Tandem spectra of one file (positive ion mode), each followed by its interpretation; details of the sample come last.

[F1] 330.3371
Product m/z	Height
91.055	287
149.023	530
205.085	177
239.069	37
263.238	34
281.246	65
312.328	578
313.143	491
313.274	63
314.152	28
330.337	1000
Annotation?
Best ion formula, uncertain: C20H44NO2+. Retention time: 137 s.

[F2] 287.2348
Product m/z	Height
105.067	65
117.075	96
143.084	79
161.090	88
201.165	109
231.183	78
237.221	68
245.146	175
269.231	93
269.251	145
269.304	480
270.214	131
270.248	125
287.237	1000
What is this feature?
The ion is C20H31O+. A better scan would help confirm this. Retention time: 127 s.

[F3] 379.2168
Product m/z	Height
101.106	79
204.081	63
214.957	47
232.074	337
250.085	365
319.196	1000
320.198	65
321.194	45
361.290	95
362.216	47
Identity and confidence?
Losses from the precursor: C2H4O2 to 319.196. Low-mass fragments fit 101.106 C5H13N2+. Retention time: 117 s.

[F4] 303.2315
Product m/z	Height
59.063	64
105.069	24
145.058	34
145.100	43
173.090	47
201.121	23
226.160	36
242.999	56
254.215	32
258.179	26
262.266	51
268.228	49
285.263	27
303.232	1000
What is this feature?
Peaks explained: 145.100 C11H13+, 105.069 C8H9+. Best ion formula, uncertain: C20H31O2+. Retention time: 142 s.

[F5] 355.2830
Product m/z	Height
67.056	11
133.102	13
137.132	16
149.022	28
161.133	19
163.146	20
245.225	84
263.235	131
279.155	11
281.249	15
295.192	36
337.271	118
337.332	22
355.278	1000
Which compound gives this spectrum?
Losses from the precursor: H2O to 337.271. Low-mass fragments fit 137.132 C10H17+, 133.102 C10H13+. Retention time: 127 s.

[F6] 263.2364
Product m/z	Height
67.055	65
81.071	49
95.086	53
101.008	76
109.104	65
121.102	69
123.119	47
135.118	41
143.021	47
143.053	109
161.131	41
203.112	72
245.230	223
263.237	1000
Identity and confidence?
Main product ions: 121.102 C9H13+, 67.055 C5H7+. Best ion formula, uncertain: C18H31O+. Retention time: 130 s.

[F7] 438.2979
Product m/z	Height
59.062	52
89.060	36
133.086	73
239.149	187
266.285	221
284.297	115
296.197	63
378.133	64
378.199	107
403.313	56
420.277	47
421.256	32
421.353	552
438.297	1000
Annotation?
Fragment formulas: 296.197 C13H31NO4P+, 266.285 C18H36N+. Best ion formula, uncertain: C21H45NO6P+. Retention time: 128 s.

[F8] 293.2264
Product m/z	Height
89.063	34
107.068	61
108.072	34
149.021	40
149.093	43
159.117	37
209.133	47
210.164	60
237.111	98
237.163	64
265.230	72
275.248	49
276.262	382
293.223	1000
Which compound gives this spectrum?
Losses from the precursor: C4H8 to 237.163. Low-mass fragments fit 159.117 C12H15+. Retention time: 118 s.

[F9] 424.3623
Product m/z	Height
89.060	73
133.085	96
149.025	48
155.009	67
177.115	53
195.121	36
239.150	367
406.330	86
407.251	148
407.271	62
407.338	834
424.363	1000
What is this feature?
[M+NH4]+ of C22H46O6; a weak lead is Laureth-5, CCCCCCCCCCCCOCCOCCOCCOCCOCCO or something close to it. Class: Organooxygen compounds. A better scan would help confirm this. Retention time: 113 s.
Ranked candidates for C22H46O6 [M+NH4]+: Laureth-5, CCCCCCCCCCCCOCCOCCOCCOCCOCCO 0.62 | CCCCCCC(C)CCCCOCCOCCOCCOCCOCCO 0.05 | CCCCCCCCCC(C)COCCOCCOCCOCCOCCO 0.03 | CCCCCCCCCCC(C)OCCOCCOCCOCCOCCO 0.03 | none of these 0.27

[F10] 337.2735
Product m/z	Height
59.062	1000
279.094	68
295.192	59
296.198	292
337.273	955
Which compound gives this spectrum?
Best ion formula, uncertain: C21H37O3+. Retention time: 130 s.

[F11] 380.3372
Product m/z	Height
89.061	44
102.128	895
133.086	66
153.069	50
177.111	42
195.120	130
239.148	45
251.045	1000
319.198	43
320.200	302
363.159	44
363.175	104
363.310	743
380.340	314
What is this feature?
The ion is C20H46NO5+. Class: Organooxygen compounds. Retention time: 114 s.

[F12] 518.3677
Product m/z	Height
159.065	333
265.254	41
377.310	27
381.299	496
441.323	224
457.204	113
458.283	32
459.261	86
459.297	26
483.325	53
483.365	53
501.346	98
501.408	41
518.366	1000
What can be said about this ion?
[M+NH4]+ of C27H48O8; a weak lead is 2,3-diacetyloxypropyl 9-acetyloxyoctadecanoate, CCCCCCCCCC(CCCCCCCC(=O)OCC(COC(C)=O)OC(C)=O)OC(C)=O or something close to it. A better scan would help confirm this. Retention time: 115 s.
Ranked candidates for C27H48O8 [M+NH4]+: 2,3-diacetyloxypropyl 12-acetyloxyoctadecanoate, CCCCCCC(CCCCCCCCCCC(=O)OCC(COC(C)=O)OC(C)=O)OC(C)=O 0.16 | 2,3-diacetyloxypropyl 9-acetyloxyoctadecanoate, CCCCCCCCCC(CCCCCCCC(=O)OCC(COC(C)=O)OC(C)=O)OC(C)=O 0.11 | 2,3-diacetyloxypropyl 10-acetyloxyoctadecanoate, CCCCCCCCC(CCCCCCCCC(=O)OCC(COC(C)=O)OC(C)=O)OC(C)=O 0.08 | 1,3-diacetyloxypropan-2-yl 9-acetyloxyoctadecanoate, CCCCCCCCCC(CCCCCCCC(=O)OC(COC(C)=O)COC(C)=O)OC(C)=O 0.07 | 1,3-diacetyloxypropan-2-yl 12-acetyloxyoctadecanoate, CCCCCCC(CCCCCCCCCCC(=O)OC(COC(C)=O)COC(C)=O)OC(C)=O 0.06 | none of these 0.52

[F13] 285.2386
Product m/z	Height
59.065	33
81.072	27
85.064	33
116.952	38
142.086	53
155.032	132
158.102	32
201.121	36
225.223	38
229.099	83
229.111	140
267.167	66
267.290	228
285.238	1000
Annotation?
Unassigned. Retention time: 134 s.

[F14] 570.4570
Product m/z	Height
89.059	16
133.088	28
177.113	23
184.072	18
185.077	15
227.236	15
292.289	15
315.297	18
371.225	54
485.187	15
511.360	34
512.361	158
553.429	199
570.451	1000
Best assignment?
Losses from the precursor: NH3 to 553.429. Low-mass fragments fit 89.059 C4H9O2+. Retention time: 120 s.

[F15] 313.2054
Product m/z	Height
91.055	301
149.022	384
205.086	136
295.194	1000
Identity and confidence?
Losses from the precursor: H2O to 295.194. Low-mass fragments fit 91.055 C7H7+. Commonly read as 91.055 (benzyl or tropylium), though other structures fit. Retention time: 135 s.

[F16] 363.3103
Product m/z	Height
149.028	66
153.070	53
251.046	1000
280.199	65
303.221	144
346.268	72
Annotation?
Best ion formula, uncertain: C20H43O5+. A better scan would help confirm this. Retention time: 114 s.

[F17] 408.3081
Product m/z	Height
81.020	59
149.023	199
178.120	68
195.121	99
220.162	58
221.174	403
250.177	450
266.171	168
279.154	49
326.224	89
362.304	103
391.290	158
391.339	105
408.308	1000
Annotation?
Best ion formula, uncertain: C24H42NO4+. A better scan would help confirm this. Retention time: 135 s.

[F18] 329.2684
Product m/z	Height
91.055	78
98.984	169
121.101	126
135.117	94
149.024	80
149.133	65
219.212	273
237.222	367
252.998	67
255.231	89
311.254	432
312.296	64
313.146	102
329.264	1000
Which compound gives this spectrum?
Low-mass fragments fit 121.101 C9H13+, 91.055 C7H7+. Commonly read as 91.055 (benzyl or tropylium), though other structures fit. Retention time: 116 s.

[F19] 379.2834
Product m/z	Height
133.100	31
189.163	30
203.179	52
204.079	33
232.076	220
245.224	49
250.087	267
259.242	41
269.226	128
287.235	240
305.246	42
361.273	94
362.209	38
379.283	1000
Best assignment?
Peaks explained: 361.273 C23H37O3+, 305.246 C20H33O2+, 287.235 C20H31O+, 269.226 C20H29+, 259.242 C19H31+, 203.179 C15H23+. The ion is C23H39O4+. Class: Glycerolipids. Retention time: 127 s.

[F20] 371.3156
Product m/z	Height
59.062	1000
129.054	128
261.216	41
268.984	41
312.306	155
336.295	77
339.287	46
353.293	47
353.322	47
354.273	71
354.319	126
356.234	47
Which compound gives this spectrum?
Best ion formula, uncertain: C22H43O4+. This spectrum alone may not be enough to confirm it. Retention time: 114 s.

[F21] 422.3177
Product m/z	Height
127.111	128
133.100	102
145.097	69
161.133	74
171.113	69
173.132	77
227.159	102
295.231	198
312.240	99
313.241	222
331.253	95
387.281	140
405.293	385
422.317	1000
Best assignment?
Ranked ion formulas (unconfirmed): C24H44N3OS+ (57% of fragment height). Losses from the precursor: NH3 to 405.293, H2O + NH3 to 387.281, C3H9NO2 to 331.253. Low-mass fragments fit 173.132 C13H17+, 161.133 C12H17+, 145.097 C6H13N2O2+, 133.100 C10H13+. Retention time: 122 s.

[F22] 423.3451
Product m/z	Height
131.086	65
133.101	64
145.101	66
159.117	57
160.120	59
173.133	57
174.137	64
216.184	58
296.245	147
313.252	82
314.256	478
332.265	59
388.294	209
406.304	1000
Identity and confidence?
Low-mass fragments fit 173.133 C13H17+, 159.117 C12H15+, 145.101 C11H13+, 133.101 C10H13+, 131.086 C10H11+. Retention time: 137 s.

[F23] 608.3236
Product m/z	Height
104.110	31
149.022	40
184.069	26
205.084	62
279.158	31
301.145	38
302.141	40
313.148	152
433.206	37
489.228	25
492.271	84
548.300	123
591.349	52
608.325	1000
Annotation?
Losses from the precursor: C2H4O2 to 548.300. Retention time: 120 s.

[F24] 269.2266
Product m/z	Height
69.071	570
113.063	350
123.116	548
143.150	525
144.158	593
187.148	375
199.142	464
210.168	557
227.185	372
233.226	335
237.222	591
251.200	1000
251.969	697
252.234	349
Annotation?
Unknown. Retention time: 132 s.

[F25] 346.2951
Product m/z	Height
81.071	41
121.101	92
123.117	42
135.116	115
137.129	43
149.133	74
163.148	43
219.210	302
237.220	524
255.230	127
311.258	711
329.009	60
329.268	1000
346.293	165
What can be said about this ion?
Main product ions: 329.268 C19H37O4+, 311.258 C19H35O3+, 237.220 C16H29O+, 219.210 C16H27+. Ion C19H40NO4+, likely [M+NH4]+ of C19H36O4; structure open. Class: Glycerolipids. Retention time: 119 s.

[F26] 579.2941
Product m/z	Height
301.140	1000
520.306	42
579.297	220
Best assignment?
The ion is C32H44NaO8+. A better scan would help confirm this. Retention time: 113 s.

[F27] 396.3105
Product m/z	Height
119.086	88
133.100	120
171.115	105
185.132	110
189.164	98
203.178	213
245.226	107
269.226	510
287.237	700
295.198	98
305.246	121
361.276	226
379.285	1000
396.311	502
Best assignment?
Assigned ions: 379.285 C23H39O4+, 287.237 C20H31O+, 269.226 C20H29+. Tentatively the lipid MG 20:4 (C23H38O4, [M+NH4]+). Retention time: 128 s.

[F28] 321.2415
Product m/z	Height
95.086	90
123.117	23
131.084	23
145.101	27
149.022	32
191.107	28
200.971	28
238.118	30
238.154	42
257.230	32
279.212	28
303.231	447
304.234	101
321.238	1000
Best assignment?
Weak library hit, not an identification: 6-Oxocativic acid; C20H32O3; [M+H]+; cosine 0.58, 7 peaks. Ranked ion formulas (unconfirmed): C20H33O3+ (52% of fragment height). If right, neutral C20H32O3, [M+H]+. If C20H33O3+: assigned ions: 303.231 C20H31O2+, 191.107 C12H15O2+, 95.086 C7H11+. Losses from the precursor: H2O to 303.231. Retention time: 141 s.

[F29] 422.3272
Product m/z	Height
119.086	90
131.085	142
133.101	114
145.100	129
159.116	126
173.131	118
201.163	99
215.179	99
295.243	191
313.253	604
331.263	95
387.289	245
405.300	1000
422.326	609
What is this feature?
Ion C25H44NO4+, likely [M+NH4]+ of C25H40O4; structure open. Class: Glycerolipids. Retention time: 136 s.

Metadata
Organism: Mus musculus
Sample: genotype: wild type; material: macrophages; method: QTOF positive mode; treatment: palmitate + oleate
Data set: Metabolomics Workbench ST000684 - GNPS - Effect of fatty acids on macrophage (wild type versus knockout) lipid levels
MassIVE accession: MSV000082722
